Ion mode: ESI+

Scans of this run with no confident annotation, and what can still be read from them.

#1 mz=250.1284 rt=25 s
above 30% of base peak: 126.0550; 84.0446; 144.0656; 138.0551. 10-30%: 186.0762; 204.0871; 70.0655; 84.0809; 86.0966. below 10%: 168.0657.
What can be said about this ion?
[M+H]+ of C10H19NO6; best candidate, uncertain: CCOC1OC(CO)C(O)C(O)C1NC(C)=O. Class: Organooxygen compounds. (p = 0.68).
Chance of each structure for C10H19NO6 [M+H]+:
  CCOC1OC(CO)C(O)C(O)C1NC(C)=O 68%
  none of these 32%
Fragment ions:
  m/z 204.0871 C8H14NO5+ (C2H6O lost)
  m/z 186.0762 C8H12NO4+ (C2H8O2 lost)
  m/z 168.0657 C8H10NO3+ (C2H10O3 lost)
  m/z 144.0656 C6H10NO3+
  m/z 138.0551 C7H8NO2+
  m/z 126.0550 C6H8NO2+
  m/z 86.0966 C5H12N+
  m/z 84.0809 C5H10N+
  m/z 84.0446 C4H6NO+
  m/z 70.0655 C4H8N+

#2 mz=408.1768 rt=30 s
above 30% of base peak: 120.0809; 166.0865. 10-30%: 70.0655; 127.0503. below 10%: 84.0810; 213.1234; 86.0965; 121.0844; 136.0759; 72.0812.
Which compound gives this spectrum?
C19H26N3O7+; most likely C19H25N3O7 as [M+H]+. No structure assigned. (p = 0.74).
Fragment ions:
  m/z 213.1234 C10H17N2O3+
  m/z 166.0865 C9H12NO2+
  m/z 136.0759 C8H10NO+
  m/z 127.0503 C5H7N2O2+
  m/z 120.0809 C8H10N+
  m/z 86.0965 C5H12N+
  m/z 84.0810 C5H10N+
  m/z 72.0812 C4H10N+
  m/z 70.0655 C4H8N+

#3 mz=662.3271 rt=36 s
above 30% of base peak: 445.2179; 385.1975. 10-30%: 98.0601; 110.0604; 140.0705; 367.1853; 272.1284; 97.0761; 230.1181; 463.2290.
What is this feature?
Fragments with one fitting formula: 110.0604 C6H8NO+, 98.0601 C5H8NO+, 97.0761 C5H9N2+.

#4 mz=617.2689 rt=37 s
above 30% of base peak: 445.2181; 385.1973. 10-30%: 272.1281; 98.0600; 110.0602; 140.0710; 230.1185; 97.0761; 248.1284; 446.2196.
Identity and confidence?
Fragments with one fitting formula: 140.0710 C7H10NO2+, 110.0602 C6H8NO+, 97.0761 C5H9N2+.

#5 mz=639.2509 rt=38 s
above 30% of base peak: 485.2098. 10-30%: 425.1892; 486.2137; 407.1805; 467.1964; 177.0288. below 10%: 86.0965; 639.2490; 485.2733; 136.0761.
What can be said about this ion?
Ion formula probably C28H39N4O13+. Another ion of the same compound would help confirm this. (p = 0.53).
Fragment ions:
  m/z 639.2490 C28H39N4O13+ (precursor)
  m/z 485.2098 C17H33N4O12+
  m/z 467.1964 C17H31N4O11+
  m/z 425.1892 C15H29N4O10+
  m/z 407.1805 C20H27N2O7+
  m/z 177.0288 C8H5N2O3+
  m/z 136.0761 C8H10NO+
  m/z 86.0965 C5H12N+

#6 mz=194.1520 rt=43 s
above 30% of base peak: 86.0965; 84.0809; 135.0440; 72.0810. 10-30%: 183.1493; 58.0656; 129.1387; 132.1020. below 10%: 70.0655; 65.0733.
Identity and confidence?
Fragments with one fitting formula: 132.1020 C6H14NO2+, 129.1387 C7H17N2+, 86.0965 C5H12N+, 84.0809 C5H10N+, 72.0810 C4H10N+, 70.0655 C4H8N+, 58.0656 C3H8N+.

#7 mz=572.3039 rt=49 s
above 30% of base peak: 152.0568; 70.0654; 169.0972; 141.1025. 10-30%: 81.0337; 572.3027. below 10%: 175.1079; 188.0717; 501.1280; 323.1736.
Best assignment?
C24H42N7O9+; most likely C24H41N7O9 as [M+H]+. No structure assigned. Class: Polypeptides. A better scan would help confirm this. (p = 0.90).
Fragment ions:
  m/z 572.3027 C24H42N7O9+ (precursor)
  m/z 188.0717 C11H10NO2+
  m/z 175.1079 C7H15N2O3+
  m/z 169.0972 C8H13N2O2+
  m/z 152.0568 C5H6N5O+
  m/z 141.1025 C7H13N2O+
  m/z 81.0337 C5H5O+
  m/z 70.0654 C4H8N+

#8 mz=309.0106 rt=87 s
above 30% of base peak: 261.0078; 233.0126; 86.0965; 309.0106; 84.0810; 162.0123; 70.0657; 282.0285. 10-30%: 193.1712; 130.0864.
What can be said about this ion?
Ion formula probably C11H9N4O3S2+. Another ion of the same compound would help confirm this. (p = 0.88).
Fragment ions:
  m/z 309.0106 C11H9N4O3S2+ (precursor)
  m/z 233.0126 C9H5N4O2S+ (C2H4OS lost)
  m/z 162.0123 C7H4N3S+
